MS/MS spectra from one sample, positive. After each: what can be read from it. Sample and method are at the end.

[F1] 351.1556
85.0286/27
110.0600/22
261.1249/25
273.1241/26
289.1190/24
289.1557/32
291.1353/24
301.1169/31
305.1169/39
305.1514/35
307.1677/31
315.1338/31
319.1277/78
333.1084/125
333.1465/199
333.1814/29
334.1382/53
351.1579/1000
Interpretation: Mass differences fit 2 H2O to 315.1338, C2H4O2 to 291.1353. Small ions: 110.0600 C6H8NO+, 85.0286 C4H5O2+. Eluted at 0.7 min.

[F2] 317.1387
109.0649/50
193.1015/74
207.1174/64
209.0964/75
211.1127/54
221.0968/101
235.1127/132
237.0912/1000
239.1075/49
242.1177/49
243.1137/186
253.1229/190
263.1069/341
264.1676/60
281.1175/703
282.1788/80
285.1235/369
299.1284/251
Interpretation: C18H21O5+; most likely C18H20O5 as [M+H]+. No structure assigned. Eluted at 6.4 min.
Fragment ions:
m/z 109.0649 C7H9O+
m/z 193.1015 C15H13+ loss of C3H8O5
m/z 207.1174 C16H15+ loss of C2H6O5
m/z 209.0964 C15H13O+ loss of C3H8O4
m/z 211.1127 C15H15O+ loss of C3H6O4
m/z 221.0968 C16H13O+ loss of C2H8O4
m/z 235.1127 C17H15O+ loss of CH6O4
m/z 237.0912 C16H13O2+ loss of C2H8O3
m/z 239.1075 C16H15O2+ loss of C2H6O3
m/z 253.1229 C17H17O2+ loss of CH2O2 + H2O
m/z 263.1069 C18H15O2+ loss of 3 H2O
m/z 281.1175 C18H17O3+ loss of 2 H2O
m/z 299.1284 C18H19O4+ loss of H2O

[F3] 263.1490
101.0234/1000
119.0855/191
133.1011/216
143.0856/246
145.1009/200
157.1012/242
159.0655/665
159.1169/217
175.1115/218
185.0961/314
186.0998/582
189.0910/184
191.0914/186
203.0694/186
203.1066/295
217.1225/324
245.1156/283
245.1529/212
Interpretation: C12H23O6+; most likely C12H22O6 as [M+H]+. No structure assigned. Eluted at 6.7 min.
Fragment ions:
m/z 101.0234 C4H5O3+ loss of C8H18O3
m/z 119.0855 C9H11+ loss of C3H12O6
m/z 133.1011 C10H13+ loss of C2H10O6
m/z 143.0856 C11H11+ loss of CH12O6
m/z 145.1009 C11H13+ loss of CH10O6
m/z 159.0655 C7H11O4+ loss of C5H12O2
m/z 191.0914 C8H15O5+ loss of C4H8O

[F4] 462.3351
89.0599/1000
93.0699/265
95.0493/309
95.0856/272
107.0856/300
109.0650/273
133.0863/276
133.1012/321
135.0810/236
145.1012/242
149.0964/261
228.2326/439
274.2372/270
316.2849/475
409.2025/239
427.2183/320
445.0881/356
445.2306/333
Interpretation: Small ions: 149.0964 C10H13O+, 145.1012 C11H13+, 135.0810 C9H11O+, 133.1012 C10H13+, 133.0863 C6H13O3+, 109.0650 C7H9O+, 107.0856 C8H11+, 95.0856 C7H11+, 95.0493 C6H7O+, 93.0699 C7H9+, 89.0599 C4H9O2+. Often a marker: 133.0863 (polyethylene glycol unit), 89.0599 (polyethylene glycol unit); isomers are possible. Eluted at 8.0 min.

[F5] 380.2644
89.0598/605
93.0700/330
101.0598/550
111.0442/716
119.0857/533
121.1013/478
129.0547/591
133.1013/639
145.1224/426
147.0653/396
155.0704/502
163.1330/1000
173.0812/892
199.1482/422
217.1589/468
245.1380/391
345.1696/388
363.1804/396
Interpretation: C18H38NO7+; most likely C18H34O7 as [M+NH4]+. No structure assigned. A better scan would help confirm this. Eluted at 8.7 min.
Fragment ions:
m/z 89.0598 C4H9O2+
m/z 93.0700 C7H9+
m/z 101.0598 C5H9O2+
m/z 111.0442 C6H7O2+
m/z 119.0857 C9H11+
m/z 121.1013 C9H13+
m/z 129.0547 C6H9O3+
m/z 133.1013 C10H13+
m/z 145.1224 C8H17O2+
m/z 147.0653 C6H11O4+
m/z 155.0704 C8H11O3+
m/z 163.1330 C8H19O3+
m/z 173.0812 C8H13O4+
m/z 199.1482 C15H19+ loss of C3H19NO7
m/z 217.1589 C15H21O+ loss of C3H17NO6

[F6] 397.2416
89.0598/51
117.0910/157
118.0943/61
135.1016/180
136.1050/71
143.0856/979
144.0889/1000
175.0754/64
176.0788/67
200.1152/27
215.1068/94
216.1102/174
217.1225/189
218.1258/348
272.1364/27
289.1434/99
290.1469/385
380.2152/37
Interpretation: Composition C21H34NO6+; not identified further. What was isolated is the M+1 isotope of that ion. Eluted at 9.0 min.

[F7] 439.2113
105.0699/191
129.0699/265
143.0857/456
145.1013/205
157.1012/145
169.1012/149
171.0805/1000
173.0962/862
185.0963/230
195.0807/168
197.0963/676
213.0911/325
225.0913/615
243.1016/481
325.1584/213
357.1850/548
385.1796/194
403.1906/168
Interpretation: C26H31O6+; most likely C26H30O6 as [M+H]+. No structure assigned. Eluted at 9.7 min.
Fragment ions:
m/z 105.0699 C8H9+
m/z 129.0699 C10H9+
m/z 143.0857 C11H11+
m/z 145.1013 C11H13+
m/z 157.1012 C12H13+
m/z 169.1012 C13H13+
m/z 171.0805 C12H11O+
m/z 173.0962 C12H13O+
m/z 185.0963 C13H13O+
m/z 195.0807 C14H11O+
m/z 197.0963 C14H13O+
m/z 213.0911 C14H13O2+
m/z 225.0913 C15H13O2+
m/z 243.1016 C15H15O3+ loss of C11H16O3
m/z 325.1584 C24H21O+ loss of C2H10O5
m/z 357.1850 C25H25O2+ loss of CH6O4
m/z 385.1796 C26H25O3+ loss of 3 H2O
m/z 403.1906 C26H27O4+ loss of 2 H2O

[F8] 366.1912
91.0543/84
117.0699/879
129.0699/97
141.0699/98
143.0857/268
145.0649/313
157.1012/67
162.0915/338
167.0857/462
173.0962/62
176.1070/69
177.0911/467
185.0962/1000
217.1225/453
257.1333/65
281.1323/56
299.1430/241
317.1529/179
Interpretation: Ion formula probably C19H28NO6+. Eluted at 9.7 min.
Fragment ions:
m/z 91.0543 C7H7+
m/z 117.0699 C9H9+
m/z 129.0699 C10H9+
m/z 141.0699 C11H9+
m/z 143.0857 C11H11+
m/z 145.0649 C10H9O+
m/z 157.1012 C12H13+
m/z 162.0915 C10H12NO+
m/z 167.0857 C13H11+ loss of C6H17NO6
m/z 173.0962 C12H13O+ loss of C7H15NO5
m/z 176.1070 C11H14NO+ loss of C8H14O5
m/z 177.0911 C11H13O2+ loss of C8H15NO4
m/z 185.0962 C13H13O+ loss of C6H15NO5
m/z 217.1225 C14H17O2+ loss of C5H11NO4

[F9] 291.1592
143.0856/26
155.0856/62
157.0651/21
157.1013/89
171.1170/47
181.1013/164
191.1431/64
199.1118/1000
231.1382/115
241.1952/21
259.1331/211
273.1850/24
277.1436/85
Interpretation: C17H23O4+; most likely C17H22O4 as [M+H]+. No structure assigned. Eluted at 10.0 min.
Fragment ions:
m/z 155.0856 C12H11+ loss of C5H12O4
m/z 157.1013 C12H13+ loss of C5H10O4
m/z 171.1170 C13H15+ loss of C4H8O4
m/z 181.1013 C14H13+ loss of C3H10O4
m/z 191.1431 C13H19O+ loss of C4H4O3
m/z 199.1118 C14H15O+ loss of C3H8O3
m/z 231.1382 C15H19O2+ loss of C2H4O2
m/z 259.1331 C16H19O3+ loss of CH4O
m/z 277.1436 C16H21O4+ loss of CH2

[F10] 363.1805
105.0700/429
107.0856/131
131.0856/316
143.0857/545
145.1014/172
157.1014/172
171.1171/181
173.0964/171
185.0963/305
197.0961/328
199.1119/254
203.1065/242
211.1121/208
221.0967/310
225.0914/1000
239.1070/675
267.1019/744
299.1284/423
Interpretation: Ion formula probably C20H27O6+. Eluted at 10.1 min.
Fragment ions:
m/z 105.0700 C8H9+
m/z 107.0856 C8H11+
m/z 131.0856 C10H11+
m/z 143.0857 C11H11+
m/z 145.1014 C11H13+
m/z 157.1014 C12H13+
m/z 171.1171 C13H15+ loss of C7H12O6
m/z 173.0964 C12H13O+ loss of C8H14O5
m/z 185.0963 C13H13O+ loss of C7H14O5
m/z 197.0961 C14H13O+ loss of C6H14O5
m/z 199.1119 C14H15O+ loss of C6H12O5
m/z 203.1065 C13H15O2+ loss of C7H12O4
m/z 211.1121 C15H15O+ loss of C5H12O5
m/z 267.1019 C17H15O3+ loss of C3H12O3
m/z 299.1284 C18H19O4+ loss of C2H8O2

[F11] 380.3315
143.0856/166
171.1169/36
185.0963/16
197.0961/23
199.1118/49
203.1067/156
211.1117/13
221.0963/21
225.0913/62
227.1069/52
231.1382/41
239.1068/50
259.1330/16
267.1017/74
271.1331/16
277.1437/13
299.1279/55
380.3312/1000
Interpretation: Small ions: 171.1169 C13H15+, 143.0856 C11H11+. Eluted at 10.1 min.

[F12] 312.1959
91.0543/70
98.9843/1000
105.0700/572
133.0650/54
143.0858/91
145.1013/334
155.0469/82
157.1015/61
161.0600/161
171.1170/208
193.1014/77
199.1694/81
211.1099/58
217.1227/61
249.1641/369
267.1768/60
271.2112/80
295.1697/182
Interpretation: C20H26NO2+; most likely C20H22O2 as [M+NH4]+. No structure assigned. Eluted at 10.3 min.
Fragment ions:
m/z 91.0543 C7H7+
m/z 105.0700 C8H9+
m/z 133.0650 C9H9O+ loss of C11H17NO
m/z 143.0858 C11H11+ loss of C9H15NO2
m/z 145.1013 C11H13+ loss of C9H13NO2
m/z 157.1015 C12H13+ loss of C8H13NO2
m/z 161.0600 C10H9O2+ loss of C10H17N
m/z 171.1170 C13H15+ loss of C7H11NO2
m/z 193.1014 C15H13+ loss of C5H13NO2
m/z 217.1227 C14H17O2+ loss of C6H9N
m/z 249.1641 C19H21+ loss of CH5NO2
m/z 295.1697 C20H23O2+ loss of NH3

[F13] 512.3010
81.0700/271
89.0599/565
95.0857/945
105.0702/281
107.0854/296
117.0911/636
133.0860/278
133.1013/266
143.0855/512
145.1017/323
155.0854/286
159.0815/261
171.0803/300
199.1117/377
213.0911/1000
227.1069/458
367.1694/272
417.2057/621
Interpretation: Ion formula probably C30H42NO6+. Eluted at 10.4 min.
Fragment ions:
m/z 81.0700 C6H9+
m/z 95.0857 C7H11+
m/z 105.0702 C8H9+
m/z 107.0854 C8H11+
m/z 117.0911 C6H13O2+
m/z 133.1013 C10H13+
m/z 143.0855 C11H11+
m/z 145.1017 C11H13+
m/z 155.0854 C12H11+
m/z 159.0815 C11H11O+
m/z 171.0803 C12H11O+
m/z 199.1117 C14H15O+
m/z 213.0911 C14H13O2+
m/z 227.1069 C15H15O2+
m/z 417.2057 C27H29O4+ loss of C3H13NO2

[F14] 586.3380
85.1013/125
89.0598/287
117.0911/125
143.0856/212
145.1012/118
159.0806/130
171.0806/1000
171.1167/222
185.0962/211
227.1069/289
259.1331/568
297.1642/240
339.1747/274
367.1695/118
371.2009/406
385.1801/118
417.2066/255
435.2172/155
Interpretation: Small ions: 171.1167 C13H15+, 145.1012 C11H13+, 143.0856 C11H11+, 117.0911 C6H13O2+, 89.0598 C4H9O2+, 85.1013 C6H13+. Often a marker: 89.0598 (polyethylene glycol unit); isomers are possible. Eluted at 10.6 min.

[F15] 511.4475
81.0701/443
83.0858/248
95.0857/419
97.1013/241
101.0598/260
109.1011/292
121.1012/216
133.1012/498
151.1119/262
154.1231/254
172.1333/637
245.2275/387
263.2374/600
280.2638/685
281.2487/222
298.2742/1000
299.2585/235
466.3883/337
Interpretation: Ion formula probably C30H59N2O4+. Eluted at 11.2 min.
Fragment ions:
m/z 81.0701 C6H9+
m/z 83.0858 C6H11+
m/z 95.0857 C7H11+
m/z 97.1013 C7H13+
m/z 101.0598 C5H9O2+
m/z 109.1011 C8H13+
m/z 121.1012 C9H13+
m/z 133.1012 C10H13+
m/z 151.1119 C10H15O+
m/z 154.1231 C9H16NO+
m/z 172.1333 C9H18NO2+
m/z 245.2275 C18H29+
m/z 263.2374 C18H31O+
m/z 280.2638 C18H34NO+
m/z 281.2487 C18H33O2+
m/z 298.2742 C18H36NO2+
m/z 299.2585 C18H35O3+
m/z 466.3883 C28H52NO4+ loss of C2H7N

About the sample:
Source given for the study: environmental samples
Mass spectrometer: Q Exactive
Study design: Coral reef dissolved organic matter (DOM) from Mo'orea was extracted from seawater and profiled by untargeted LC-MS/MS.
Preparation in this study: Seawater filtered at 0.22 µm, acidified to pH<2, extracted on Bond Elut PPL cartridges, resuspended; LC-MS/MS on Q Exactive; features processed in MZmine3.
Setting: coral reef, Mo'orea
Material: seawater DOM (PPL extract)
Method: Q Exactive LC-MS/MS, PPL extract
Data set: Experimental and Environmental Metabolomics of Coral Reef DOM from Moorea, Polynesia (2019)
